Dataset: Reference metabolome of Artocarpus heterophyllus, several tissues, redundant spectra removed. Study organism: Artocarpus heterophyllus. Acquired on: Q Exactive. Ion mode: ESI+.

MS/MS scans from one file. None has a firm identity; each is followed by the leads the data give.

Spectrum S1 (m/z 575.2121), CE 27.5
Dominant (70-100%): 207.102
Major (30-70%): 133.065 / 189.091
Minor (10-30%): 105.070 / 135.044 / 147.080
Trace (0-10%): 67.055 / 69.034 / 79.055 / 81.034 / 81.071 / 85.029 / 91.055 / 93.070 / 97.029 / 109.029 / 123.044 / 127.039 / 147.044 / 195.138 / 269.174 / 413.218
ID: Tentative composition C29H35O12+. Confidence 0.76.
Assigned peaks: 67.055 C5H7+ | 69.034 C4H5O+ | 79.055 C6H7+ | 81.034 C5H5O+ | 81.071 C6H9+ | 85.029 C4H5O2+ | 91.055 C7H7+ | 93.070 C7H9+ | 97.029 C5H5O2+ | 105.070 C8H9+ | 109.029 C6H5O2+ | 123.044 C7H7O2+ | 127.039 C6H7O3+ | 133.065 C9H9O+ | 135.044 C8H7O2+ | 147.044 C9H7O2+ | 147.080 C10H11O+ | 189.091 C12H13O2+ | 195.138 C12H19O2+ | 207.102 C12H15O3+

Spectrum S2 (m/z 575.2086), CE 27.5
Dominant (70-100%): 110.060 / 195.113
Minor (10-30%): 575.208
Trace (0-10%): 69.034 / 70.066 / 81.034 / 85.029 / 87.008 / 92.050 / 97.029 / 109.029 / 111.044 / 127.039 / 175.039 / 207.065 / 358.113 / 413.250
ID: Small ions: 110.060 C6H8NO+, 97.029 C5H5O2+, 85.029 C4H5O2+.

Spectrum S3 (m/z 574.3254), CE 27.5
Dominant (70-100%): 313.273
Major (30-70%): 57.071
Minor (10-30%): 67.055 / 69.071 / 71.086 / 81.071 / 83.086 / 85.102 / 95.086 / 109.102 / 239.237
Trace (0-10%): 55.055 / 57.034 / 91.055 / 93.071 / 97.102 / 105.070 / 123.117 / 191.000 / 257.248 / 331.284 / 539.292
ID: A weak lead: SQMG 16:0, C25H48O11S, [M+NH4]+. Confidence 0.68.
Assigned peaks: 55.055 C4H7+ | 57.034 C3H5O+ | 57.071 C4H9+ | 67.055 C5H7+ | 69.071 C5H9+ | 71.086 C5H11+ | 81.071 C6H9+ | 83.086 C6H11+ | 85.102 C6H13+ | 93.071 C7H9+ | 95.086 C7H11+ | 97.102 C7H13+ | 105.070 C8H9+ | 109.102 C8H13+ | 123.117 C9H15+ | 239.237 C16H31O+ | 313.273 C19H37O3+ | 331.284 C19H39O4+

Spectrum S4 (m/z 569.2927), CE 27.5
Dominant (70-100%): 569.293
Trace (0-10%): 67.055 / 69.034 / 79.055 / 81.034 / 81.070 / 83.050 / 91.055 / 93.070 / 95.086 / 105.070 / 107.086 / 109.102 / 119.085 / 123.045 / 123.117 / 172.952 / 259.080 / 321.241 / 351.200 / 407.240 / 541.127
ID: Tentative composition C27H46NaO11+. The call may need more than this one scan. Confidence 0.74.
Assigned peaks: 67.055 C5H7+ | 69.034 C4H5O+ | 79.055 C6H7+ | 81.034 C5H5O+ | 81.070 C6H9+ | 83.050 C5H7O+ | 91.055 C7H7+ | 93.070 C7H9+ | 95.086 C7H11+ | 105.070 C8H9+ | 107.086 C8H11+ | 109.102 C8H13+ | 119.085 C9H11+ | 123.045 C7H7O2+ | 123.117 C9H15+ | 259.080 C9H16NaO7+ | 321.241 C18H34NaO3+ | 407.240 C21H36NaO6+ | 569.293 C27H46NaO11+ precursor

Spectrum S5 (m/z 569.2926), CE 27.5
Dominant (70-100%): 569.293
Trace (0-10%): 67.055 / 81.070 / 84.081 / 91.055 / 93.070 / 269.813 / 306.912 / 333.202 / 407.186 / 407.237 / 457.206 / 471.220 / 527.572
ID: Small ions: 93.070 C7H9+, 91.055 C7H7+, 84.081 C5H10N+, 81.070 C6H9+.

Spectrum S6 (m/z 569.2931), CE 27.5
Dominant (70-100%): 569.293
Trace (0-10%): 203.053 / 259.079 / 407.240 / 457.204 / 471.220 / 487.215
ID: Likely formula C27H46O11 ([M+Na]+, ion C27H46NaO11+). Confidence 0.90.
Assigned peaks: 203.053 C6H12NaO6+ | 259.079 C9H16NaO7+ | 407.240 C21H36NaO6+ | 457.204 C20H34NaO10+ | 471.220 C21H36NaO10+ | 487.215 C21H36NaO11+ | 569.293 C27H46NaO11+ precursor

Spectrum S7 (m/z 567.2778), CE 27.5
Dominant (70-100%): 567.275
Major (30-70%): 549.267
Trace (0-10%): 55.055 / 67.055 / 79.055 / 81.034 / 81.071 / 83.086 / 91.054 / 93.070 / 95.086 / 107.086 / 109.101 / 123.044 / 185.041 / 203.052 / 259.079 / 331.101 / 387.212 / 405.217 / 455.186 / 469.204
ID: Small ions: 123.044 C7H7O2+, 109.101 C8H13+, 95.086 C7H11+, 93.070 C7H9+, 91.054 C7H7+, 83.086 C6H11+, 79.055 C6H7+.

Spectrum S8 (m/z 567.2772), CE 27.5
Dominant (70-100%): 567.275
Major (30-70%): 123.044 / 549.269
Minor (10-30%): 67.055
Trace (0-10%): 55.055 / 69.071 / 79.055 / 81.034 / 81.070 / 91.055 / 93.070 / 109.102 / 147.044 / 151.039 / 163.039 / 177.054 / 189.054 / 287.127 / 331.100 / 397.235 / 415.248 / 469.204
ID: Precursor loses H2O to 549.269. Small ions: 123.044 C7H7O2+, 109.102 C8H13+, 93.070 C7H9+, 91.055 C7H7+, 81.070 C6H9+, 81.034 C5H5O+, 79.055 C6H7+.

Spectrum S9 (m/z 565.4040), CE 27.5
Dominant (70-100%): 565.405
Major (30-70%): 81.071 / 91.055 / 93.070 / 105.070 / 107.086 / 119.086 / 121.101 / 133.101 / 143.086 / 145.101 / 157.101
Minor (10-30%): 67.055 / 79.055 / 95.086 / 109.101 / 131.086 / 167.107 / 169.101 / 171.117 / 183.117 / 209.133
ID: Tentatively CC(C#CC1=C(C)CC(O)CC1(C)C)=CC=CC(C)=CC=CC=C(C)C=CC=C(C)C#CC1C(C)=CC(O)CC1(C)C or a related isomer (C40H52O2, [M+H]+). Likely class: Prenol lipids. Confidence 0.51.
Possible structures (probability): 0.05 violaxanthin, CC(C=CC=C(C)C=CC12OC1(C)CC(O)CC2(C)C)=CC=CC=C(C)C=CC=C(C)C=CC12OC1(C)CC(O)CC2(C)C as [M+H-2H2O]+ | 0.05 CC(C#CC1=C(C)CC(O)CC1(C)C)=CC=CC(C)=CC=CC=C(C)C=CC=C(C)C#CC1C(C)=CC(O)CC1(C)C as [M+H]+ | 0.90 other
Assigned peaks: 67.055 C5H7+ | 79.055 C6H7+ | 81.071 C6H9+ | 91.055 C7H7+ | 93.070 C7H9+ | 95.086 C7H11+ | 105.070 C8H9+ | 107.086 C8H11+ | 109.101 C8H13+ | 119.086 C9H11+ | 121.101 C9H13+ | 131.086 C10H11+ | 133.101 C10H13+ | 143.086 C11H11+ | 145.101 C11H13+ | 157.101 C12H13+ | 167.107 C10H15O2+ | 169.101 C13H13+ | 171.117 C13H15+ | 183.117 C14H15+ | 209.133 C16H17+ | 565.405 C40H53O2+ precursor

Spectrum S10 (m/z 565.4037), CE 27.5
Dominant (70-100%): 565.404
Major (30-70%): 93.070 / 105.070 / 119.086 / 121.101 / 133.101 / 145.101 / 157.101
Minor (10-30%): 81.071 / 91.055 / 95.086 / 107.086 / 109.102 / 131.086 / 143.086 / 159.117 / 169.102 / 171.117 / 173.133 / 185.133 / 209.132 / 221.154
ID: Tentatively CC(C#CC1=C(C)CC(O)CC1(C)C)=CC=CC(C)=CC=CC=C(C)C=CC=C(C)C#CC1C(C)=CC(O)CC1(C)C or a related isomer (C40H52O2, [M+H]+). Likely class: Prenol lipids. Confidence 0.51.
Possible structures (probability): 0.05 violaxanthin, CC(C=CC=C(C)C=CC12OC1(C)CC(O)CC2(C)C)=CC=CC=C(C)C=CC=C(C)C=CC12OC1(C)CC(O)CC2(C)C as [M+H-2H2O]+ | 0.05 CC(C#CC1=C(C)CC(O)CC1(C)C)=CC=CC(C)=CC=CC=C(C)C=CC=C(C)C#CC1C(C)=CC(O)CC1(C)C as [M+H]+ | 0.90 other
Assigned peaks: 81.071 C6H9+ | 91.055 C7H7+ | 93.070 C7H9+ | 95.086 C7H11+ | 105.070 C8H9+ | 107.086 C8H11+ | 109.102 C8H13+ | 119.086 C9H11+ | 121.101 C9H13+ | 131.086 C10H11+ | 133.101 C10H13+ | 143.086 C11H11+ | 145.101 C11H13+ | 157.101 C12H13+ | 159.117 C12H15+ | 169.102 C13H13+ | 171.117 C13H15+ | 173.133 C13H17+ | 185.133 C14H17+ | 209.132 C16H17+ | 221.154 C14H21O2+ | 565.404 C40H53O2+ precursor

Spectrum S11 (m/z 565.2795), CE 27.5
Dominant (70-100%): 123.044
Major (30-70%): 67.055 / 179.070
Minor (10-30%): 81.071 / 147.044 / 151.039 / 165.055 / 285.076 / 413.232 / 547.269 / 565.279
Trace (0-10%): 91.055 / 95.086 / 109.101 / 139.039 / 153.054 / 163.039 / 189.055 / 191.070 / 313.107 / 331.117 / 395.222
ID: Tentative composition C33H41O8+. Confidence 0.78.
Assigned peaks: 67.055 C5H7+ | 81.071 C6H9+ | 91.055 C7H7+ | 95.086 C7H11+ | 109.101 C8H13+ | 123.044 C7H7O2+ | 139.039 C7H7O3+ | 147.044 C9H7O2+ | 151.039 C8H7O3+ | 153.054 C8H9O3+ | 163.039 C9H7O3+ | 165.055 C9H9O3+ | 179.070 C10H11O3+ | 189.055 C11H9O3+ | 191.070 C11H11O3+ | 285.076 C16H13O5+ | 313.107 C18H17O5+ | 331.117 C18H19O6+ | 395.222 C25H31O4+ | 413.232 C25H33O5+ | 547.269 C33H39O7+ | 565.279 C33H41O8+ precursor

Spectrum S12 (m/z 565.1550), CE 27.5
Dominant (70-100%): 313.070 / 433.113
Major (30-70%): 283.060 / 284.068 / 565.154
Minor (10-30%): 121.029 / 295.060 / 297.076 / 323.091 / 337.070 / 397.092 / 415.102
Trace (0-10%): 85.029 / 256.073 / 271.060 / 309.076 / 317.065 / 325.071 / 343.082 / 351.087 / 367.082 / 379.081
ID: Tentatively O=c1cc(-c2ccc(O)cc2)oc2c(C3OC(CO)C(O)C(O)C3OC3OC(CO)C(O)C3O)c(O)cc(O)c12 or a related isomer (C26H28O14, [M+H]+). Confidence 0.52.
Possible structures for C26H28O14 [M+H]+ (probability): 0.10 Isovitexin 2''-O-arabinoside, O=c1cc(-c2ccc(O)cc2)oc2cc(O)c(C3OC(CO)C(O)C(O)C3OC3OCC(O)C(O)C3O)c(O)c12 | 0.06 O=c1cc(-c2ccc(O)cc2)oc2c(C3OC(CO)C(O)C(O)C3OC3OCC(O)C(O)C3O)c(O)cc(O)c12 | 0.04 O=c1cc(-c2ccc(O)cc2)oc2c(C3OC(CO)C(O)C(O)C3OC3OC(CO)C(O)C3O)c(O)cc(O)c12 | 0.80 other
Assigned peaks: 85.029 C4H5O2+ | 121.029 C7H5O2+ | 271.060 C15H11O5+ | 283.060 C16H11O5+ | 284.068 C16H12O5+• | 295.060 C17H11O5+ | 297.076 C17H13O5+ | 309.076 C18H13O5+ | 313.070 C17H13O6+ | 325.071 C18H13O6+ | 337.070 C19H13O6+ | 343.082 C18H15O7+ | 351.087 C20H15O6+ | 367.082 C20H15O7+ | 397.092 C21H17O8+ | 415.102 C21H19O9+ | 433.113 C21H21O10+ | 565.154 C26H29O14+ precursor

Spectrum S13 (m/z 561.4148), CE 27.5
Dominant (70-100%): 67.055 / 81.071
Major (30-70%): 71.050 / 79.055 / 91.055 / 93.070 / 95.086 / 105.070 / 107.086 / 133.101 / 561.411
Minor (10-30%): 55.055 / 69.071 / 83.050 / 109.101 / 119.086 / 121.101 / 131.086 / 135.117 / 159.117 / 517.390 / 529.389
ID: Precursor loses CH4O to 529.389. Small ions: 159.117 C12H15+, 135.117 C10H15+, 133.101 C10H13+, 131.086 C10H11+, 121.101 C9H13+, 119.086 C9H11+, 109.101 C8H13+, 107.086 C8H11+, 105.070 C8H9+, 95.086 C7H11+, 93.070 C7H9+, 91.055 C7H7+, 83.050 C5H7O+.

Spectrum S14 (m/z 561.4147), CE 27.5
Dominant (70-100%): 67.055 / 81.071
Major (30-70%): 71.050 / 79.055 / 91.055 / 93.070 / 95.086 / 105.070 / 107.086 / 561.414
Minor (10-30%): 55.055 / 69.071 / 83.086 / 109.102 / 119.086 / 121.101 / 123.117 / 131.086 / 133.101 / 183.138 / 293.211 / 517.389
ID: Tentative composition C34H57O6+. Confidence 0.59.
Assigned peaks: 55.055 C4H7+ | 67.055 C5H7+ | 69.071 C5H9+ | 71.050 C4H7O+ | 79.055 C6H7+ | 81.071 C6H9+ | 83.086 C6H11+ | 91.055 C7H7+ | 93.070 C7H9+ | 95.086 C7H11+ | 105.070 C8H9+ | 107.086 C8H11+ | 109.102 C8H13+ | 119.086 C9H11+ | 121.101 C9H13+ | 123.117 C9H15+ | 131.086 C10H11+ | 133.101 C10H13+ | 183.138 C11H19O2+ | 293.211 C18H29O3+ | 517.389 C32H53O5+ | 561.414 C34H57O6+ precursor

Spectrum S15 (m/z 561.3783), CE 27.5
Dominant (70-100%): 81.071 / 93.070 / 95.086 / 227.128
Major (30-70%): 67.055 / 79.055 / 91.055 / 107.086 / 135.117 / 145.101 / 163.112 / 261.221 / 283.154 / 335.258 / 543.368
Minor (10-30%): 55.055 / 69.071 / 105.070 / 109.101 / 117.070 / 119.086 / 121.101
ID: Likely formula C33H52O7 ([M+H]+, ion C33H53O7+). Confidence 0.76.
Assigned peaks: 55.055 C4H7+ | 67.055 C5H7+ | 69.071 C5H9+ | 79.055 C6H7+ | 81.071 C6H9+ | 91.055 C7H7+ | 93.070 C7H9+ | 95.086 C7H11+ | 105.070 C8H9+ | 107.086 C8H11+ | 109.101 C8H13+ | 117.070 C9H9+ | 119.086 C9H11+ | 121.101 C9H13+ | 135.117 C10H15+ | 145.101 C11H13+ | 163.112 C11H15O+ | 227.128 C12H19O4+ | 261.221 C18H29O+ | 283.154 C15H23O5+ | 335.258 C21H35O3+ | 543.368 C33H51O6+
